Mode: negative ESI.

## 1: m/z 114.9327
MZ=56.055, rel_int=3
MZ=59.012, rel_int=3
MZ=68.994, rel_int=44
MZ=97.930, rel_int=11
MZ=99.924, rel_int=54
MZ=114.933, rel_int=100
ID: Reads as inorganic or metal-containing ion. A better scan would help confirm this. Retention time: 20.4 min. CE 21.5.

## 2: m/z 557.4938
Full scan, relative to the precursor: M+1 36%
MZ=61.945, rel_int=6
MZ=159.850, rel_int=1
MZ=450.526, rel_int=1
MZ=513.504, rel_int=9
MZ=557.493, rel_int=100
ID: Best ion formula, uncertain: C37H65O3-. Retention time: 20.6 min. CE 21.5.
Annotated peaks: 557.493: C37H65O3- (precursor) | 513.504: C36H65O- (CO2 lost)

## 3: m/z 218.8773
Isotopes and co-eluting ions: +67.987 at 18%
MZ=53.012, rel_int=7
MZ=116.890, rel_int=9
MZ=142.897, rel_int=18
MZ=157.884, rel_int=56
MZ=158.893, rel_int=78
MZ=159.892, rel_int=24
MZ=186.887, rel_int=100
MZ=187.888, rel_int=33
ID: Reads as inorganic or metal-containing ion. Retention time: 20.6 min. CE 21.5.

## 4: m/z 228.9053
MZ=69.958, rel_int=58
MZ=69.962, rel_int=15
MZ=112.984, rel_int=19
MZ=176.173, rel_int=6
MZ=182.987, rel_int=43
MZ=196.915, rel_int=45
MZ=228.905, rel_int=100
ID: Reads as inorganic or metal-containing ion. Retention time: 20.4 min. CE 21.5.

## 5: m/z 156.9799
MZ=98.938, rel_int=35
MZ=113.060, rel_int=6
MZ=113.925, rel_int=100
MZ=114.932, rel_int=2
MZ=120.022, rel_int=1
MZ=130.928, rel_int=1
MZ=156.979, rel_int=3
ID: Reads as inorganic or metal-containing ion. Retention time: 20.6 min. CE 21.5.

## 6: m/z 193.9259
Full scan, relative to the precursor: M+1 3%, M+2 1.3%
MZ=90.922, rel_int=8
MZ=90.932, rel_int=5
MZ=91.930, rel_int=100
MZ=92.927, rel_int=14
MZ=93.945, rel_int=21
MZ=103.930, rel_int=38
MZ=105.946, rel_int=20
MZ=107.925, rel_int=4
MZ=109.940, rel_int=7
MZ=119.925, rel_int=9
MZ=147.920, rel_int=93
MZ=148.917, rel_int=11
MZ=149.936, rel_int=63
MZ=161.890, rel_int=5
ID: Reads as inorganic or metal-containing ion. Retention time: 20.6 min. CE 21.5.

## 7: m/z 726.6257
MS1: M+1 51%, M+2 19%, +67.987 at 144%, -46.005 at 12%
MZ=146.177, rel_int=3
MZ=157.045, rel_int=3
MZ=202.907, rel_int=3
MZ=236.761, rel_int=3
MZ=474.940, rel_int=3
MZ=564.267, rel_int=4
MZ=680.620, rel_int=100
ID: Best ion formula, uncertain: C43H84NO7-. Likely class: Sphingolipids. Retention time: 20.5 min. CE 21.5.
Annotated peaks: 680.620: C42H82NO5- (CH2O2 lost)

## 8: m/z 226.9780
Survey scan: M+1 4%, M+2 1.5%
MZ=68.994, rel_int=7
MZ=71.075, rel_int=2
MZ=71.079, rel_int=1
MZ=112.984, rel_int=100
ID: Reads as inorganic or metal-containing ion. A better scan would help confirm this. Retention time: 20.4 min. CE 21.5.

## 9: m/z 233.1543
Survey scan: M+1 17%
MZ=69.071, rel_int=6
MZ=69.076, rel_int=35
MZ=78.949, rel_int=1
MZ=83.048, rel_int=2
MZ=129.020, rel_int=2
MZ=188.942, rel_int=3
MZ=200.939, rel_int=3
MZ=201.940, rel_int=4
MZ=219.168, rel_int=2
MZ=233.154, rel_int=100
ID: Reads as inorganic or metal-containing ion. A better scan would help confirm this. Retention time: 20.6 min. CE 21.5.

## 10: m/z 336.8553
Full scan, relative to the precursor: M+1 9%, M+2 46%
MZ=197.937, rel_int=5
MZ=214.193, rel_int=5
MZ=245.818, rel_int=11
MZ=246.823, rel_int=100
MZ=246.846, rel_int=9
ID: Reads as inorganic or metal-containing ion. A better scan would help confirm this. Retention time: 20.4 min. CE 21.5.

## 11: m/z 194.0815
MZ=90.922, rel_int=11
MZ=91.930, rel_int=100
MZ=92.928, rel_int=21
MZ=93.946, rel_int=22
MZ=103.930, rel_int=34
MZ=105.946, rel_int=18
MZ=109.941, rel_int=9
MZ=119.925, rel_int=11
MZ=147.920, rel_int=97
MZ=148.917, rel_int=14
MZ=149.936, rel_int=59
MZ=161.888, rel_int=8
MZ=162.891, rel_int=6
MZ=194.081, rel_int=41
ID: Reads as inorganic or metal-containing ion. The spectrum may be mixed. Retention time: 20.6 min. CE 21.5.

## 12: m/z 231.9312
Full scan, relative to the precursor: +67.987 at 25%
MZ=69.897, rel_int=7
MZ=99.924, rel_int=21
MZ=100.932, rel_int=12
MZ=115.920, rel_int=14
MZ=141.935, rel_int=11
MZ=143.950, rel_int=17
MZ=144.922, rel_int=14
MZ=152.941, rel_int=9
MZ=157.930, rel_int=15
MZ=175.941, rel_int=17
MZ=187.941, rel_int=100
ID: Reads as inorganic or metal-containing ion. Retention time: 20.4 min. CE 21.5.

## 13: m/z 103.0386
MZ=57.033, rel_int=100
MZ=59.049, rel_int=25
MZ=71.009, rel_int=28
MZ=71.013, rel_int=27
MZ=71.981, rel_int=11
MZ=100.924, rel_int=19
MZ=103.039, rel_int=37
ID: Precursor loses CH4O to 71.013, CO2 to 59.049, CH2O2 to 57.033. No confident formula. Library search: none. Retention time: 20.4 min. CE 21.5.

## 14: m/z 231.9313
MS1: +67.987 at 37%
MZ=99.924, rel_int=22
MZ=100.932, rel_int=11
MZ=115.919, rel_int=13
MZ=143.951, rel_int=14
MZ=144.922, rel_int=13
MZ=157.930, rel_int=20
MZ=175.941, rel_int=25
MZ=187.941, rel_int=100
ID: Reads as inorganic or metal-containing ion. Retention time: 20.6 min. CE 21.5.

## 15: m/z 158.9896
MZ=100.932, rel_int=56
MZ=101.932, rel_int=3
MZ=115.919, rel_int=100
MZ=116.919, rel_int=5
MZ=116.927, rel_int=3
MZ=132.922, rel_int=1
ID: Reads as inorganic or metal-containing ion. The spectrum may be mixed. Retention time: 20.6 min. CE 21.5.

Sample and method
Species: Solanum lycopersicum
Acquired on: Thermo Q Exactive Plus Orbitrap
Study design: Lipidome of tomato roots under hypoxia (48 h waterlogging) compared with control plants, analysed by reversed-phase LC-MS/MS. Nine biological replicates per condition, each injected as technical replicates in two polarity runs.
This injection: strain: Moneymaker; material: roots; method: C30 reversed phase, negative mode; extract: isopropanol/chloroform/methanol lipid extraction; treatment: hypoxia (48 h waterlogging)
Data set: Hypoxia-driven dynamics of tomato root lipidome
